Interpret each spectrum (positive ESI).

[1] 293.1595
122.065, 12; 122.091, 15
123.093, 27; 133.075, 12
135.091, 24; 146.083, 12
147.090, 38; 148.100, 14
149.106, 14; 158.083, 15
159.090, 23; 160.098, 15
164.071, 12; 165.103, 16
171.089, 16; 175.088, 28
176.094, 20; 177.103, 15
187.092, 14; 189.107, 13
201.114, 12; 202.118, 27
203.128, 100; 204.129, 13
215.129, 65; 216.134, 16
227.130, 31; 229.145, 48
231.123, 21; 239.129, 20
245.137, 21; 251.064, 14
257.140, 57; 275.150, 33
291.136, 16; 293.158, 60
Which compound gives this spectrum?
Mass differences fit H2O to 275.150, 3 H2O to 239.129, CH2O2 + H2O to 229.145. Tentative formulas, best first: C14H21N4O3+ (score 0.11, explains 87%). Elutes at 3.0 min.

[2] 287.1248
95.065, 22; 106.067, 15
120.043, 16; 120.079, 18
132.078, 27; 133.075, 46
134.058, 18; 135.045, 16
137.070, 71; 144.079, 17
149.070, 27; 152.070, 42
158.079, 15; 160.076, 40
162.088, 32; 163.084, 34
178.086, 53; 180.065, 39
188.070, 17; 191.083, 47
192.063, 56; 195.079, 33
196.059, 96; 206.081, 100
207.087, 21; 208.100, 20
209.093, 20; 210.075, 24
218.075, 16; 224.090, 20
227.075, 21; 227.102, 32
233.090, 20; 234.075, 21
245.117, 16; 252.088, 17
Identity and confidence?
Mass differences fit H2O + NH3 to 252.088. Tentative formulas, best first: C12H19N2O6+ (score 0.12, explains 88%). Elutes at 3.0 min.

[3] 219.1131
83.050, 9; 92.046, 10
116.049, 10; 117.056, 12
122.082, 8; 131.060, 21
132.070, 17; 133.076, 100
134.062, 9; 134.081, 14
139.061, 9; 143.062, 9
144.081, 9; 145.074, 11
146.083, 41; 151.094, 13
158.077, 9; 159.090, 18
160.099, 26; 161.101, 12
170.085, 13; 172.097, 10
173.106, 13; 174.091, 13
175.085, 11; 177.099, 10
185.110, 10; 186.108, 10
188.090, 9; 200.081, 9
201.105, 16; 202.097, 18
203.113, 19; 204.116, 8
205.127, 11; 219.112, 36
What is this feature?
C12H15N2O2+; most likely C12H14N2O2 as [M+H]+. No structure assigned. Elutes at 3.1 min.
Peak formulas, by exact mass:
- 83.050 C5H7O+
- 116.049 C8H6N+
- 117.056 C8H7N+•
- 131.060 C8H7N2+ (loss of C4H8O2)
- 133.076 C8H9N2+ (loss of C4H6O2)
- 144.081 C10H10N+ (loss of C2H5NO2)
- 146.083 C9H10N2+•
- 160.099 C10H12N2+•
- 170.085 C11H10N2+•
- 174.091 C11H12NO+ (loss of CH3NO)
- 175.085 C10H11N2O+ (loss of C2H4O)
- 219.112 precursor

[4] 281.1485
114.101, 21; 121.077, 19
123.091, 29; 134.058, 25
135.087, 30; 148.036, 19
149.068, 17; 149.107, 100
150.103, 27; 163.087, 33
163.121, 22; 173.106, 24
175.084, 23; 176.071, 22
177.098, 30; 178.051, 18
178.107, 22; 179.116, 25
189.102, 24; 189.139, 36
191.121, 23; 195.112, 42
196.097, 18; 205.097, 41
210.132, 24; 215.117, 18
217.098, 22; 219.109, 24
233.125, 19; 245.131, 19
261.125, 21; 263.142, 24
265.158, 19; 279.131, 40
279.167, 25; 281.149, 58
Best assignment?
Mass differences fit C5H8O4 to 149.107. Tentative formulas, best first: C14H21N2O4+ (score 0.52, explains 67%). The first would be C14H20N2O4 as [M+H]+. Under C14H21N2O4+: peaks explained: 217.098 C12H13N2O2+, 215.117 C13H15N2O+, 205.097 C11H13N2O2+, 196.097 C10H14NO3+, 195.112 C10H15N2O2+, 189.139 C12H17N2+, 189.102 C11H13N2O+, 179.116 C10H15N2O+, 178.107 C7H16NO4+, 176.071 C10H10NO2+, 173.106 C11H13N2+, 163.087 C9H11N2O+, 149.107 C9H13N2+, 123.091 C7H11N2+, 121.077 C7H9N2+. Elutes at 3.1 min.

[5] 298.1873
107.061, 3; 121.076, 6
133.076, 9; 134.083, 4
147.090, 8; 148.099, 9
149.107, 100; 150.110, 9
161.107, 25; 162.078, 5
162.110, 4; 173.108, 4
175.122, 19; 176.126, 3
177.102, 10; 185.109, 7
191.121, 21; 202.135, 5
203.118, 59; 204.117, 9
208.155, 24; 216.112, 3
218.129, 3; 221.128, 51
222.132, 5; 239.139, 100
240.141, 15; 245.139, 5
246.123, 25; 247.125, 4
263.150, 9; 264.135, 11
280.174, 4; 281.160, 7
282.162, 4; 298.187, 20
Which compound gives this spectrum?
Best ion formula, uncertain: C13H24N5O3+. Elutes at 3.2 min.
Peak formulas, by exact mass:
- 121.076 C7H9N2+
- 133.076 C8H9N2+
- 149.107 C9H13N2+
- 161.107 C10H13N2+
- 162.078 C7H8N5+
- 173.108 C11H13N2+
- 175.122 C11H15N2+
- 177.102 C10H13N2O+
- 202.135 C12H16N3+ (loss of CH8N2O3)
- 203.118 C12H15N2O+ (loss of CH9N3O2)
- 208.155 C10H18N5+ (loss of C3H6O3)
- 221.128 C12H17N2O2+ (loss of CH7N3O)
- 239.139 C12H19N2O3+ (loss of CH5N3)
- 245.139 C13H17N4O+ (loss of 2 H2O + NH3)
- 263.150 C13H19N4O2+ (loss of H2O + NH3)
- 281.160 C13H21N4O3+ (loss of NH3)
- 298.187 precursor

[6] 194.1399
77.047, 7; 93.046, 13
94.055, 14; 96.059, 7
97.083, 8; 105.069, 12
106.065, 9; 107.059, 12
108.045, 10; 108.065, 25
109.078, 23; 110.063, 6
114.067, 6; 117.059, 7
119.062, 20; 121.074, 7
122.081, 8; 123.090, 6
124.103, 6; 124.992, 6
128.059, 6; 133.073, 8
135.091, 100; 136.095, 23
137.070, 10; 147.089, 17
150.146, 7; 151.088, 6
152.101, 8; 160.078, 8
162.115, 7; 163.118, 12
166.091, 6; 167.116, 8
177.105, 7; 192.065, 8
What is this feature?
Best ion formula, uncertain: C9H16N5+. Elutes at 3.2 min.

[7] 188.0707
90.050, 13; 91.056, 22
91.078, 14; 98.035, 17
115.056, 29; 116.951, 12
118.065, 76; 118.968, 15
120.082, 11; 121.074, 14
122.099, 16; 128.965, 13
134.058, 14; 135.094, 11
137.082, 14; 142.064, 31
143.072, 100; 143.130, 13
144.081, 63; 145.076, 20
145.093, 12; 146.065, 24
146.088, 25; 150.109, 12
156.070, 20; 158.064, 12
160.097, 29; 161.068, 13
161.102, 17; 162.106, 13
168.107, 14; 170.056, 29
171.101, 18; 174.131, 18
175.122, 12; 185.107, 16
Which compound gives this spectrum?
The ion is C11H10NO2+. Some main peaks are unassigned, so the spectrum may be mixed. Elutes at 3.2 min.

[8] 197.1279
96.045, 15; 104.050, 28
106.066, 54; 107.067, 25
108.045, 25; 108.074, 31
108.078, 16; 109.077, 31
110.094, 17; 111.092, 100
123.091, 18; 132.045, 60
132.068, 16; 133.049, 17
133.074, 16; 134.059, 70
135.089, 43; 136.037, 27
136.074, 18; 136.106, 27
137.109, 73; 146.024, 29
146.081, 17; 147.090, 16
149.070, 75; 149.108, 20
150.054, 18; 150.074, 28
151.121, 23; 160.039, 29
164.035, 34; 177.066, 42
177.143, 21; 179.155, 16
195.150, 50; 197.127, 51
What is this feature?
Best ion formula, uncertain: C10H17N2O2+. Some main peaks are unassigned, so the spectrum may be mixed. Elutes at 3.3 min.

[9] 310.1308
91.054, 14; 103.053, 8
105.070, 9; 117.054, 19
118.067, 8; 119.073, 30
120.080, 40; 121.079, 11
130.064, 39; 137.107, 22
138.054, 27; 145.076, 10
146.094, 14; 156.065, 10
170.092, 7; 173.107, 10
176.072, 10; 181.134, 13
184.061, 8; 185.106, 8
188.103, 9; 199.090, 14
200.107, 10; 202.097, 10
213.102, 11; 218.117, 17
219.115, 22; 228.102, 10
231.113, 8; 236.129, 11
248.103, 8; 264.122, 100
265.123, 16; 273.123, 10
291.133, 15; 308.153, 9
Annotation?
Best ion formula, uncertain: C15H20NO6+. This scan alone may not settle the call. Elutes at 3.3 min.
Peak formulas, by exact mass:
- 91.054 C7H7+
- 103.053 C8H7+
- 105.070 C8H9+
- 117.054 C5H9O3+
- 119.073 C8H9N+•
- 120.080 C8H10N+
- 130.064 C9H8N+
- 138.054 C7H8NO2+
- 156.065 C7H10NO3+
- 184.061 C8H10NO4+
- 200.107 C13H14NO+
- 218.117 C13H16NO2+ (loss of C2H4O4)
- 228.102 C14H14NO2+ (loss of CH6O4)
- 236.129 C13H18NO3+ (loss of C2H2O3)
- 264.122 C14H18NO4+ (loss of CH2O2)

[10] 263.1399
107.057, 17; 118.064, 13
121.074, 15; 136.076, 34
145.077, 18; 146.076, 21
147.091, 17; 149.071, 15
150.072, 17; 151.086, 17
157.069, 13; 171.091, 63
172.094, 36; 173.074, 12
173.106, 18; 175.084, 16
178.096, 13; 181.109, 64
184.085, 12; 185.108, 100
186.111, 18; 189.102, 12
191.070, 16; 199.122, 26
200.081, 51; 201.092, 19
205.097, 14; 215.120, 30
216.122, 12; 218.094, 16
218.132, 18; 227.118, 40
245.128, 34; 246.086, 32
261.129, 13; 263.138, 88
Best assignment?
Mass differences fit H2O to 245.128, 2 H2O to 227.118. Tentative formulas, best first: C14H19N2O3+ (score 0.83, explains 74%). Under C14H19N2O3+: fragments: 245.128 C14H17N2O2+, 227.118 C14H15N2O+, 205.097 C11H13N2O2+, 201.092 C13H13O2+, 199.122 C13H15N2+, 191.070 C11H11O3+, 189.102 C11H13N2O+, 185.108 C12H13N2+, 173.106 C11H13N2+, 171.091 C11H11N2+, 151.086 C8H11N2O+, 149.071 C8H9N2O+, 145.077 C9H9N2+, 136.076 C8H10NO+, 118.064 C8H8N+. Elutes at 3.3 min.

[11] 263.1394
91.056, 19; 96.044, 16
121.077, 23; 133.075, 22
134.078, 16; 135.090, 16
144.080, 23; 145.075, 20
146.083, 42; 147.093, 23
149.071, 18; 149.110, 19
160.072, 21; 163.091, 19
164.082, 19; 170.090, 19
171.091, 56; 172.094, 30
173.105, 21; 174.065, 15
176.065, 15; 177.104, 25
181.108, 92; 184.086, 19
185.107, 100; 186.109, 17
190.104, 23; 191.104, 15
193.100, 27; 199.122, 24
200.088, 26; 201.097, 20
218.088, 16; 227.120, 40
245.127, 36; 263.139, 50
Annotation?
Best ion formula, uncertain: C14H19N2O3+. Elutes at 3.3 min.
Peak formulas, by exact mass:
- 96.044 C5H6NO+
- 121.077 C7H9N2+
- 144.080 C10H10N+
- 145.075 C9H9N2+
- 146.083 C9H10N2+•
- 149.071 C8H9N2O+
- 164.082 C10H12O2+•
- 171.091 C11H11N2+ (loss of C3H8O3)
- 181.108 C10H15NO2+•
- 185.107 C12H13N2+ (loss of C2H6O3)
- 199.122 C13H15N2+ (loss of CH2O2 + H2O)
- 245.127 C14H17N2O2+ (loss of H2O)
- 263.139 precursor

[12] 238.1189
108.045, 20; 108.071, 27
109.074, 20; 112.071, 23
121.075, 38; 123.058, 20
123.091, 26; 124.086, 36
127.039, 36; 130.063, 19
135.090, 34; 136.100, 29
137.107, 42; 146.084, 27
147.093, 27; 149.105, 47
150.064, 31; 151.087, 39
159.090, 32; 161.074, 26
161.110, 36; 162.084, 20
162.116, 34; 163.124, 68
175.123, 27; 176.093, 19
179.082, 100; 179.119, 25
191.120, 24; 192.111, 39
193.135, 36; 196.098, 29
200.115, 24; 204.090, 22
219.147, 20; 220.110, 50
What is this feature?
Best ion formula, uncertain: C11H16N3O3+. This scan alone may not settle the call. Elutes at 3.4 min.
Peak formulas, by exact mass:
- 108.045 C6H6NO+
- 121.075 C7H9N2+
- 123.091 C7H11N2+
- 124.086 C6H10N3+
- 127.039 C6H7O3+
- 136.100 C8H12N2+•
- 137.107 C8H13N2+
- 146.084 C9H10N2+•
- 151.087 C8H11N2O+ (loss of C3H5NO2)
- 162.116 C10H14N2+•
- 163.124 C10H15N2+ (loss of CHNO3)
- 179.082 C9H11N2O2+ (loss of C2H5NO)
- 179.119 C10H15N2O+ (loss of CHNO2)
- 196.098 C10H14NO3+ (loss of CH2N2)
- 204.090 C11H12N2O2+•

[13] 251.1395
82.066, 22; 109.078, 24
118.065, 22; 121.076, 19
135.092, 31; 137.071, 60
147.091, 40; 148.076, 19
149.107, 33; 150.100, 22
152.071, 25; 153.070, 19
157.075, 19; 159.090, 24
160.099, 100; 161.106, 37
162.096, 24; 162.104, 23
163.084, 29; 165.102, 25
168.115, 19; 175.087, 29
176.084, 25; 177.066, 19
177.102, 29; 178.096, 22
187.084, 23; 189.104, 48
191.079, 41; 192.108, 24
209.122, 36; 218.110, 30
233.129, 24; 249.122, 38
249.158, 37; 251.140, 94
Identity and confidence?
Best ion formula, uncertain: C13H19N2O3+. Elutes at 3.4 min.
Peak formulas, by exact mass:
- 82.066 C5H8N+
- 118.065 C8H8N+
- 121.076 C7H9N2+
- 137.071 C7H9N2O+
- 148.076 C9H10NO+
- 149.107 C9H13N2+
- 152.071 C8H10NO2+ (loss of C5H9NO)
- 153.070 C12H9+ (loss of CH10N2O3)
- 157.075 C10H9N2+ (loss of C3H10O3)
- 159.090 C10H11N2+ (loss of C3H8O3)
- 160.099 C10H12N2+•
- 161.106 C10H13N2+ (loss of C3H6O3)
- 165.102 C9H13N2O+ (loss of C4H6O2)
- 175.087 C10H11N2O+ (loss of C3H8O2)
- 176.084 C11H12O2+•
- 177.066 C9H9N2O2+ (loss of C4H10O)
- 177.102 C10H13N2O+ (loss of C3H6O2)
- 189.104 C11H13N2O+ (loss of C2H6O2)
- 233.129 C13H17N2O2+ (loss of H2O)
- 251.140 precursor

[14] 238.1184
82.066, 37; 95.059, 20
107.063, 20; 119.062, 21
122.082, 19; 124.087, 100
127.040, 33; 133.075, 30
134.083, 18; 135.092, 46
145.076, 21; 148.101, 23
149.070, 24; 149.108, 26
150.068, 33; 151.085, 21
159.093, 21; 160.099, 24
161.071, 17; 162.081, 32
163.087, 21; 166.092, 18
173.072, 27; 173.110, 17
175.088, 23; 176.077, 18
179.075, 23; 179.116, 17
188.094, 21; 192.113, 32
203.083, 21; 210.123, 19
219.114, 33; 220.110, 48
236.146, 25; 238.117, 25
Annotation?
Best ion formula, uncertain: C11H16N3O3+. Elutes at 3.4 min.
Peak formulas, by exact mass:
- 95.059 C5H7N2+
- 122.082 C4H12NO3+
- 124.087 C6H10N3+
- 127.040 C6H7O3+
- 133.075 C8H9N2+
- 134.083 C8H10N2+•
- 145.076 C9H9N2+ (loss of C2H7NO3)
- 148.101 C9H12N2+•
- 149.070 C8H9N2O+ (loss of C3H7NO2)
- 149.108 C9H13N2+ (loss of C2H3NO3)
- 150.068 C9H10O2+•
- 160.099 C10H12N2+•
- 161.071 C9H9N2O+ (loss of C2H7NO2)
- 163.087 C9H11N2O+ (loss of C2H5NO2)
- 173.072 C10H9N2O+ (loss of CH7NO2)
- 175.088 C10H11N2O+ (loss of CH5NO2)
- 192.113 C10H14N3O+ (loss of CH2O2)
- 203.083 C11H11N2O2+ (loss of H2O + NH3)
- 210.123 C10H16N3O2+ (loss of CO)
- 238.117 precursor

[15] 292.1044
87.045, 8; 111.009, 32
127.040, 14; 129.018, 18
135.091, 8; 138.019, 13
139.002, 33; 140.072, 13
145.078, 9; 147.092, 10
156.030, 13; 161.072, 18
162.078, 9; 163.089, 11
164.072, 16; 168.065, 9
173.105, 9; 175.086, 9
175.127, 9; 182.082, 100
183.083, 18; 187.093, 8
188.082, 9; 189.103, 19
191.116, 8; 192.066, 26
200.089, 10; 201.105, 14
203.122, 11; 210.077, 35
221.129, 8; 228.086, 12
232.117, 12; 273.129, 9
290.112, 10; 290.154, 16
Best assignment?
Best ion formula, uncertain: C11H18NO8+. This scan alone may not settle the call. Elutes at 3.5 min.
Peak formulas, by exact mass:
- 87.045 C4H7O2+
- 127.040 C6H7O3+
- 129.018 C5H5O4+
- 138.019 C6H4NO3+
- 156.030 C6H6NO4+
- 168.065 C8H10NO3+
- 182.082 C9H12NO3+
- 192.066 C10H10NO3+
- 210.077 C10H12NO4+ (loss of CH6O4)
- 228.086 C10H14NO5+ (loss of CH2O2 + H2O)
Candidates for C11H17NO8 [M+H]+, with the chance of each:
- CC(C)C(NC(=O)CC(O)(CC(=O)O)C(=O)O)C(=O)O (in silico), p=0.06
- CC(C)C(NC(=O)C(O)(CC(=O)O)CC(=O)O)C(=O)O (in silico), p=0.05
- not listed, p=0.89

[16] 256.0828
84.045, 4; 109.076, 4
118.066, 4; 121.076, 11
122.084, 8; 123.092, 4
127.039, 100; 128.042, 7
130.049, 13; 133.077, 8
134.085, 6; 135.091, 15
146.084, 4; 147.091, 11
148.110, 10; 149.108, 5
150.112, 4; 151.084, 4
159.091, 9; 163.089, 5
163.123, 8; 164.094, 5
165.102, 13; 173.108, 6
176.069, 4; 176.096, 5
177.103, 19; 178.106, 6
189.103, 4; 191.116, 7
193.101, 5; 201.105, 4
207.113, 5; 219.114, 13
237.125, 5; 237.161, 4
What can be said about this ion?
Mass differences fit C5H7NO3 to 127.039. Low-mass fragments fit 130.049 C5H8NO3+. Elutes at 3.5 min.

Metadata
Species: Solanum tuberosum
MS platform: maXis Impact
Method: C18 reversed-phase, positive polarity, maXis Impact
Treatment: Chips
Flesh color: White
Material: potato tuber
Strain: Russet Burbank
Study: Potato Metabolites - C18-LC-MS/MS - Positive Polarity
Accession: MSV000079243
